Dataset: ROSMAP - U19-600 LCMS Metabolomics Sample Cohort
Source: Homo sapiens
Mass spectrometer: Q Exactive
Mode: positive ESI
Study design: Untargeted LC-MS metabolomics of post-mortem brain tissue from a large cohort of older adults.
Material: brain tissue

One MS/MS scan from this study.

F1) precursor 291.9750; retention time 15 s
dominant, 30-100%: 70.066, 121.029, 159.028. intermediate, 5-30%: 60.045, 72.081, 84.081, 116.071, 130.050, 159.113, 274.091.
Small ions: 84.081 C5H10N+. Possible markers: 84.081 (lysine or pipecolate immonium). Formula: undetermined. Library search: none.
